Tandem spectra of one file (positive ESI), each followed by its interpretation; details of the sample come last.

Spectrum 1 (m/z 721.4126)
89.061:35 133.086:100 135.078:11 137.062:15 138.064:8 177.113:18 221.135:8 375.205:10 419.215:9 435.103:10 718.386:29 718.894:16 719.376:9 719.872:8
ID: Fragments with one fitting formula: 133.086 C6H13O3+, 89.061 C4H9O2+. No confident formula. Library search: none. Retention 4.1 min.

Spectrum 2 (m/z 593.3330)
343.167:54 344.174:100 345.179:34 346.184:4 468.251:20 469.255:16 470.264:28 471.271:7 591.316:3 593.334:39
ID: Likely formula C33H44N4O6 ([M+H]+, ion C33H45N4O6+). Likely class: Tetrapyrroles and derivatives. Estimated probability 0.88. Retention 4.2 min.
Peak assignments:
593.334 precursor
468.251 C26H34N3O5+
344.174 C19H24N2O4+•
343.167 C19H23N2O4+
Structure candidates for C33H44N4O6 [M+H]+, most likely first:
CCC1=C(C)C(=O)NC1CC1=NC(=Cc2[nH]c(CC3NC(=O)C(CC)C3C)c(C)c2CCC(=O)O)C(CCC(=O)O)=C1C (in silico) 0.12
CCC=C(C)C(Cc1[nH]c(C=C2N=C(CC3NC(=O)C(C)=C3CC)C(C)=C2CCC(=O)O)c(CCC(=O)O)c1C)NC=O 0.04
something else 0.84

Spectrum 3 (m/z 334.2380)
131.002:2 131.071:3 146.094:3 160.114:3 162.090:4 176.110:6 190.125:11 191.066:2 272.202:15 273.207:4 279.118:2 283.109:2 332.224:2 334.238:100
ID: Composition C20H32NO3+; not identified further. This scan alone may not settle the call. Retention 4.3 min.

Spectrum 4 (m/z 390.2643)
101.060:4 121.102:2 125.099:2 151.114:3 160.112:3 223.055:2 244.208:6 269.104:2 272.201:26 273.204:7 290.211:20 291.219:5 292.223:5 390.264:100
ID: Likely formula C23H35NO4 ([M+H]+, ion C23H36NO4+). Estimated probability 0.78. Retention 4.5 min.
Peak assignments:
390.264 precursor
290.211 C18H28NO2+
272.201 C18H26NO+
160.112 C11H14N+
121.102 C9H13+
101.060 C5H9O2+

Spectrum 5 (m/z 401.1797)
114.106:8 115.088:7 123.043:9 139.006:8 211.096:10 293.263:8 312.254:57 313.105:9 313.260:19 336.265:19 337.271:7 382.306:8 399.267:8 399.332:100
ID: No confident formula. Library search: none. Retention 4.5 min.

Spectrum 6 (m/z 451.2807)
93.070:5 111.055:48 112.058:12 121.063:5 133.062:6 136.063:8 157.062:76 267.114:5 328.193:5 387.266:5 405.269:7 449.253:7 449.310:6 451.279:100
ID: Fragments with one fitting formula: 157.062 C6H9N2O3+, 93.070 C7H9+. No confident formula. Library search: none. Retention 4.5 min.

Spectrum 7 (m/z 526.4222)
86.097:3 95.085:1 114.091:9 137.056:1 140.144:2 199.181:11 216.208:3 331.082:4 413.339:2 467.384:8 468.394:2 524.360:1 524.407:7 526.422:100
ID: Fragments with one fitting formula: 140.144 C9H18N+, 86.097 C5H12N+. Candidate ion formulas, none certain: C29H56N3O5+, score 0.35. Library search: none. Retention 4.5 min.

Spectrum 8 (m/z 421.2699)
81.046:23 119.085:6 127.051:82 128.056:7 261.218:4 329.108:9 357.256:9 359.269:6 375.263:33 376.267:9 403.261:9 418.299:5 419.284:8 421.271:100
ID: Composition C23H37N2O5+; not identified further. This scan alone may not settle the call. Estimated probability 0.93. Retention 4.6 min.
Peak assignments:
421.271 precursor
403.261 C23H35N2O4+ loss of H2O
357.256 C22H33N2O2+ loss of CH2O2 + H2O
261.218 C13H29N2O3+
127.051 C5H7N2O2+
119.085 C9H11+

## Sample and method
Organism or sample type: Rhinoceros unicornis
Acquired on: maXis
Study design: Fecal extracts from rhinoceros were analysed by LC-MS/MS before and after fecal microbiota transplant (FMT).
This injection: extract: methanol; material: feces; method: maXis C18 UHPLC positive
Title: SD Zoo - Rhino FMT - Maxis
